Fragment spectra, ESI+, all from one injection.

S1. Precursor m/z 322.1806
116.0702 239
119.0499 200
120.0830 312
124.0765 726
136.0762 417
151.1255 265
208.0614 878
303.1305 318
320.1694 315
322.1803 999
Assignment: Small ions: 116.0702 C5H10NO2+. RT 2.6 min.

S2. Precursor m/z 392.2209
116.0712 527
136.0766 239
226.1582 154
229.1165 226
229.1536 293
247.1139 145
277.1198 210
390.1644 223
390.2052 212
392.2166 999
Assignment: Likely formula C20H29N3O5 ([M+H]+, ion C20H30N3O5+). A better scan would help confirm this. Confidence 0.76. RT 2.6 min.
Possible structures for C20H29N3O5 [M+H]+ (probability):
  17% Tyr-Pro-Ile, CCC(C)C(NC(=O)C1CCCN1C(=O)C(N)Cc1ccc(O)cc1)C(=O)O
  5% Tyr-Pro-Leu, CC(C)CC(NC(=O)C1CCCN1C(=O)C(N)Cc1ccc(O)cc1)C(=O)O
  4% Leu-Tyr-Pro, CC(C)CC(N)C(=O)NC(Cc1ccc(O)cc1)C(=O)N1CCCC1C(=O)O
  3% Tyr-Leu-Pro, CC(C)CC(NC(=O)C(N)Cc1ccc(O)cc1)C(=O)N1CCCC1C(=O)O
  3% Ile-Tyr-Pro, CCC(C)C(N)C(=O)NC(Cc1ccc(O)cc1)C(=O)N1CCCC1C(=O)O
  68% none of these

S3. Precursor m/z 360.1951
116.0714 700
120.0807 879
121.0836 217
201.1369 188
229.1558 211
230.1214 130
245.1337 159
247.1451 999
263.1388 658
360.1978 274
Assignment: [M+H]+ of C19H25N3O4; a weak lead is Phe-Pro-Pro, NC(Cc1ccccc1)C(=O)N1CCCC1C(=O)N1CCCC1C(=O)O or something close to it. A better scan would help confirm this. Confidence 0.56. RT 2.6 min.
Possible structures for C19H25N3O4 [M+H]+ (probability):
  56% Phe-Pro-Pro, NC(Cc1ccccc1)C(=O)N1CCCC1C(=O)N1CCCC1C(=O)O
  44% none of these

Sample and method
Species: Mus musculus
Instrument: maXis
Preparation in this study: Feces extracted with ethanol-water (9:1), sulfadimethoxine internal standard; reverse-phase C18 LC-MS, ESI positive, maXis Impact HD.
Run details: extract: ethanol-water (9:1); strain: C57Bl/6; health: NASH, obese, no b or t cells; treatment: high-fat diet; genotype: Rag1 knockout; method: reverse phase C18, ESI positive, maXis Impact HD; antibiotics: none; material: feces; time: 11 months
Dataset: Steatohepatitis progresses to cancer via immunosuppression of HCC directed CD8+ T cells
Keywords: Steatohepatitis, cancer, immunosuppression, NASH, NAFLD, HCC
